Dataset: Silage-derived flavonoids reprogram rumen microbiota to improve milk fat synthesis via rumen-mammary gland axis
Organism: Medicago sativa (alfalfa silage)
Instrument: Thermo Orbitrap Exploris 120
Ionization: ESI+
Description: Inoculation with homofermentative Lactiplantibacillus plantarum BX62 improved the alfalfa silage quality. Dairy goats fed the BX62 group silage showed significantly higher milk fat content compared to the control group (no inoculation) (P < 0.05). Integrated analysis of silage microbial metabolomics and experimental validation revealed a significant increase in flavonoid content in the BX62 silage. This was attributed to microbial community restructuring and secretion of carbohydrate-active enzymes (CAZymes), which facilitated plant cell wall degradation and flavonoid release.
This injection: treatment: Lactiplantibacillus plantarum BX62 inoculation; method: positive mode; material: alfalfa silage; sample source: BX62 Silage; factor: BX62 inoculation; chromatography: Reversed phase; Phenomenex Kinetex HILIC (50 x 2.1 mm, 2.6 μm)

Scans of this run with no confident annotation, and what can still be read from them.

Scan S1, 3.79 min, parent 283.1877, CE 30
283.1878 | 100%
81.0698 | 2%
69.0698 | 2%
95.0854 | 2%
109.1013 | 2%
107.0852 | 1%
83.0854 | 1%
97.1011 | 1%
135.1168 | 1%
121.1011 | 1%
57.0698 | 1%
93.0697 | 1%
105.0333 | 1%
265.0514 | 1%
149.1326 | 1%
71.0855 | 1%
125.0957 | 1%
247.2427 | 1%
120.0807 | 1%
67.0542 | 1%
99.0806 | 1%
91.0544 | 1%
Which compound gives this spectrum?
By mass alone: 120.0807 C8H10N+, 99.0806 C6H11O+, 97.1011 C7H13+, 83.0854 C6H11+, 81.0698 C6H9+, 71.0855 C5H11+, 69.0698 C5H9+, 67.0542 C5H7+, 57.0698 C4H9+. Ranked ion formulas (unconfirmed): C14H28NaO4+, score 0.09. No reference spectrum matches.

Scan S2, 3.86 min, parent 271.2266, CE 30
97.1012 | 100% (C7H13+)
69.0699 | 97% (C5H9+)
83.0855 | 90% (C6H11+)
95.0854 | 88% (C7H11+)
254.2480 | 86%
81.0699 | 74% (C6H9+)
217.1951 | 67% (C16H25+ (loss of 3 H2O))
235.2053 | 67% (C16H27O+ (loss of 2 H2O))
135.1169 | 51% (C10H15+)
111.1168 | 48% (C8H15+)
109.1011 | 48% (C8H13+)
121.1013 | 47% (C9H13+)
55.0543 | 38% (C4H7+)
133.1014 | 36% (C10H13+)
67.0544 | 31% (C5H7+)
161.1328 | 30%
147.1172 | 29% (C11H15+)
253.2177 | 26%
123.1173 | 24% (C9H15+)
107.0853 | 24% (C8H11+)
57.0699 | 23% (C4H9+)
93.0699 | 23% (C7H9+)
What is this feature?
The ion is C16H31O3+. Class: Fatty Acyls. Confidence 1.00.

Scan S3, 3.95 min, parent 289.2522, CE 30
271.1694 | 100%
159.0804 | 90%
81.0698 | 75% (C6H9+)
289.2522 | 63% (C20H33O+ (precursor))
233.1538 | 52%
57.0335 | 49% (C3H5O+)
95.0855 | 39% (C7H11+)
93.0697 | 36% (C7H9+)
109.1011 | 35% (C8H13+)
119.0854 | 35% (C9H11+)
242.2479 | 35%
107.0854 | 33% (C8H11+)
135.0804 | 30% (C9H11O+)
69.0699 | 27% (C5H9+)
121.1011 | 25% (C9H13+)
83.0854 | 24% (C6H11+)
147.0805 | 23% (C10H11O+)
67.0542 | 23% (C5H7+)
105.0698 | 22% (C8H9+)
271.2413 | 22% (C20H31+ (loss of H2O))
55.0543 | 22% (C4H7+)
133.1013 | 22% (C10H13+)
Identity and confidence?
Ion C20H33O+, likely [M+H]+ of C20H32O; structure open. Confidence 0.76. The spectrum may be mixed.

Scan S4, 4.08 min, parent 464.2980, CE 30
464.2988 | 100% (C24H43NNaO6+ (precursor))
351.2142 | 17% (C18H32NaO5+)
333.2027 | 3% (C18H30NaO4+)
446.2878 | 3% (C24H41NNaO5+ (loss of H2O))
332.2202 | 2% (C18H31NNaO3+)
352.2202 | 2%
347.2166 | 1%
251.1261 | 1% (C12H20NaO4+)
236.1626 | 1% (C12H23NNaO2+)
81.0700 | 1% (C6H9+)
95.0856 | 1% (C7H11+)
350.2313 | 1% (C20H32NO4+)
447.2833 | 1%
152.0562 | 1%
263.1829 | 1%
107.0857 | 1%
109.1014 | 1%
67.0543 | 1%
What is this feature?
Ion C24H43NNaO6+, likely [M+Na]+ of C24H43NO6; structure open. Confidence 0.90.

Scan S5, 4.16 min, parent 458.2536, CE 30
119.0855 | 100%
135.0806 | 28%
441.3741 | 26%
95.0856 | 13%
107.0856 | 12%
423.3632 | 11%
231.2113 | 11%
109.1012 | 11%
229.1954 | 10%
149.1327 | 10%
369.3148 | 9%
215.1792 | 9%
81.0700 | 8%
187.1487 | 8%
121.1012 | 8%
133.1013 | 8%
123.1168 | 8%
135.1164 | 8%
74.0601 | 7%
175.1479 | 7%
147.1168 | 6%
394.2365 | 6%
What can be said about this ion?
Ranked ion formulas (unconfirmed): C26H36NO6+, score 0.74. Under C26H36NO6+: fragment formulas: 394.2365 C25H32NO3+, 231.2113 C17H27+, 229.1954 C17H25+, 215.1792 C16H23+, 187.1487 C14H19+, 175.1479 C13H19+, 149.1327 C11H17+, 147.1168 C11H15+, 135.1164 C10H15+, 135.0806 C9H11O+, 133.1013 C10H13+, 123.1168 C9H15+, 121.1012 C9H13+, 119.0855 C9H11+, 109.1012 C8H13+, 107.0856 C8H11+, 95.0856 C7H11+, 81.0700 C6H9+, 74.0601 C3H8NO+. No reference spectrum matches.

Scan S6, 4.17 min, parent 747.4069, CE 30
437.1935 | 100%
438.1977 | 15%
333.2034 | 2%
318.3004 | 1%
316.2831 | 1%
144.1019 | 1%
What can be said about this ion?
No confident formula. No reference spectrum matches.

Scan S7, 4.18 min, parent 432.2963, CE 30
136.0617 | 100% (C5H6N5+)
432.2968 | 68% (C23H38N5O3+ (precursor))
316.2845 | 6%
119.0855 | 6% (C9H11+)
414.2857 | 4% (C23H36N5O2+ (loss of H2O))
279.2322 | 3%
60.0444 | 2%
135.0805 | 2%
137.0665 | 2%
139.1119 | 2%
117.0545 | 2%
81.0698 | 2%
95.0856 | 1%
121.1016 | 1%
99.0439 | 1%
Annotation?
Ion C23H38N5O3+, likely [M+H]+ of C23H37N5O3; structure open. Confidence 0.85. The spectrum may be mixed.
Possible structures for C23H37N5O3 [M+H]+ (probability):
O=C(O)CCCCCCCCCCCCCCCCC(=O)Nc1ncnc2nc[nH]c12 (in silico) 14%
10-(6-aminopurin-9-yl)-8-oxooctadecanoic acid, CCCCCCCCC(CC(=O)CCCCCCC(=O)O)n1cnc2c(N)ncnc21 11%
9-(6-aminopurin-9-yl)-8-oxooctadecanoic acid, CCCCCCCCCC(C(=O)CCCCCCC(=O)O)n1cnc2c(N)ncnc21 7%
something else 68%

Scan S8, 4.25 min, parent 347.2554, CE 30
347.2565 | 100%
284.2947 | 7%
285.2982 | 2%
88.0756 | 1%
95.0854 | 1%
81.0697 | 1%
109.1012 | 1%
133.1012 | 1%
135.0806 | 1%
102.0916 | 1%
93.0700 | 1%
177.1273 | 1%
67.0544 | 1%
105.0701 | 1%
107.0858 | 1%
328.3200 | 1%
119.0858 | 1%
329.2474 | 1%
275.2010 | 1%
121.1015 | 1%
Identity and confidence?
The ion is C20H36NaO3+. Another ion of the same compound would help confirm this. The spectrum may be mixed.

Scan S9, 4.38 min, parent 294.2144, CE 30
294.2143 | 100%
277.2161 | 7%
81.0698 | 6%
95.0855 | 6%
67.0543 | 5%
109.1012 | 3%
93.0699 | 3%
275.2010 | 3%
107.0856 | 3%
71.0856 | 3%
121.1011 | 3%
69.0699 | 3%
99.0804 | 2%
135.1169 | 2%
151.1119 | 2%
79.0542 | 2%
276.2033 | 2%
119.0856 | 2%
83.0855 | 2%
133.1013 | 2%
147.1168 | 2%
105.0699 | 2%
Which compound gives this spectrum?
The ion is C18H29O3+. Class: Fatty Acyls. The selected precursor is its M+1 isotope peak. Confidence 0.97.

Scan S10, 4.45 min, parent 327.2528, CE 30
95.0855 | 100% (C7H11+)
81.0699 | 60% (C6H9+)
121.1011 | 51% (C9H13+)
74.0601 | 46%
277.2159 | 46% (C18H29O2+ (loss of CH6O2))
280.2352 | 45%
93.0698 | 44% (C7H9+)
67.0543 | 42% (C5H7+)
109.1011 | 40% (C8H13+)
135.1170 | 37% (C10H15+)
107.0856 | 33% (C8H11+)
69.0699 | 31% (C5H9+)
83.0859 | 28% (C6H11+)
133.1011 | 28% (C10H13+)
147.1165 | 27% (C11H15+)
119.0853 | 25% (C9H11+)
310.3114 | 25%
149.1327 | 23% (C11H17+)
123.1165 | 23% (C9H15+)
95.0493 | 23% (C6H7O+)
187.1490 | 22%
145.1017 | 21% (C11H13+)
What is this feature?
Ion C19H35O4+, likely [M+H]+ of C19H34O4; structure open. Confidence 0.79.

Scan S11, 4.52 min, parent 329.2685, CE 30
74.0601 | 100%
95.0856 | 63% (C7H11+)
81.0699 | 39% (C6H9+)
109.1010 | 36% (C8H13+)
312.3264 | 33%
88.0758 | 24%
311.3147 | 23%
133.1012 | 19% (C10H13+)
60.0444 | 17%
106.0863 | 17%
67.0542 | 16% (C5H7+)
123.1172 | 15% (C9H15+)
57.0698 | 15% (C4H9+)
121.1013 | 14% (C9H13+)
107.0854 | 14% (C8H11+)
310.3109 | 13%
75.0634 | 13%
93.0698 | 12% (C7H9+)
135.1167 | 12% (C10H15+)
159.1173 | 12% (C12H15+)
173.1327 | 12% (C13H17+)
113.0962 | 12% (C7H13O+)
What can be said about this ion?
Tentative composition C19H37O4+. Another ion of the same compound would help confirm this. Confidence 0.85.

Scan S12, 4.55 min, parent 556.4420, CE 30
59.0491 | 100% (C3H7O+)
173.1536 | 50% (C10H21O2+)
115.1117 | 29% (C7H15O+)
117.0910 | 17% (C6H13O2+)
537.5077 | 14%
60.0445 | 8%
538.5135 | 7%
231.1958 | 7% (C13H27O3+)
101.0960 | 6% (C6H13O+)
302.1950 | 6% (C15H28NO5+)
81.0699 | 5% (C6H9+)
539.4165 | 4% (C28H59O9+ (loss of NH3))
256.2641 | 4% (C16H34NO+)
95.0855 | 4%
175.1329 | 3%
281.2657 | 3%
538.4097 | 3%
109.1010 | 3%
93.0698 | 3%
280.2646 | 3%
174.1572 | 3%
262.2535 | 3%
What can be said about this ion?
Ion C28H62NO9+, likely [M+NH4]+ of C28H58O9; structure open. Confidence 0.81.
Possible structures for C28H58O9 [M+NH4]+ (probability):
CCCCOCC(C)OCC(C)OCC(C)OCC(C)OCC(C)OCC(C)OCC(C)OCC(C)O 33%
CCCCOC(C)COC(C)COC(C)COC(C)COC(C)COC(C)COC(C)COC(C)CO 13%
something else 54%

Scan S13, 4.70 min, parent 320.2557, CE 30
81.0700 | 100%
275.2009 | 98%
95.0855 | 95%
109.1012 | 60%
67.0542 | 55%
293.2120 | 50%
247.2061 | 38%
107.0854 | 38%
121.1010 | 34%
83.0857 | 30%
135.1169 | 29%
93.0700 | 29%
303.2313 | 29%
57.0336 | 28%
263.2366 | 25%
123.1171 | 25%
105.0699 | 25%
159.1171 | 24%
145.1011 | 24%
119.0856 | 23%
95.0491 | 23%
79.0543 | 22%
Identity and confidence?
By mass alone: 123.1171 C9H15+, 119.0856 C9H11+, 109.1012 C8H13+, 107.0854 C8H11+, 105.0699 C8H9+, 95.0855 C7H11+, 95.0491 C6H7O+, 93.0700 C7H9+, 83.0857 C6H11+, 81.0700 C6H9+, 79.0543 C6H7+, 67.0542 C5H7+, 57.0336 C3H5O+. No confident formula. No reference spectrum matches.

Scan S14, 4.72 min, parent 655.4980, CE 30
173.1536 | 100% (C10H21O2+)
117.0910 | 51% (C6H13O2+)
115.1117 | 48% (C7H15O+)
95.0857 | 17% (C7H11+)
81.0701 | 17% (C6H9+)
637.2889 | 16%
333.2043 | 15%
316.2837 | 13%
357.1727 | 13%
595.2708 | 12%
101.0961 | 11% (C6H13O+)
345.2404 | 11%
623.2535 | 11%
69.0699 | 10% (C5H9+)
107.0856 | 10% (C8H11+)
121.1014 | 10% (C9H13+)
97.1014 | 10% (C7H13+)
135.1170 | 9% (C10H15+)
79.0542 | 9% (C6H7+)
577.2697 | 9%
109.1014 | 9% (C8H13+)
133.1015 | 9% (C10H13+)
Identity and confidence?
Tentative composition C34H71O11+. Confidence 0.50.
Possible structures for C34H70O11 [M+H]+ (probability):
CCCCOC(C)COC(C)COC(C)COC(C)COC(C)COC(C)COC(C)COC(C)COC(C)COC(C)CO 22%
something else 78%

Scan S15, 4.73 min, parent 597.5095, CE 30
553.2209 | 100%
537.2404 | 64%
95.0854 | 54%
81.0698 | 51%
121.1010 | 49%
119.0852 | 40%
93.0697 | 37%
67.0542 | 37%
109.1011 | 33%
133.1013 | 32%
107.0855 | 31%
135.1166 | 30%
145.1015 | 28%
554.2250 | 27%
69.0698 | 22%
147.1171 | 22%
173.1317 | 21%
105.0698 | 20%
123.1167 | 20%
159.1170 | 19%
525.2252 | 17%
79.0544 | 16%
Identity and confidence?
By mass alone: 159.1170 C12H15+, 147.1171 C11H15+, 145.1015 C11H13+, 135.1166 C10H15+, 133.1013 C10H13+, 123.1167 C9H15+, 121.1010 C9H13+, 119.0852 C9H11+, 109.1011 C8H13+, 107.0855 C8H11+, 105.0698 C8H9+, 95.0854 C7H11+, 93.0697 C7H9+, 81.0698 C6H9+, 79.0544 C6H7+, 69.0698 C5H9+, 67.0542 C5H7+. No confident formula. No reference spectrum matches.
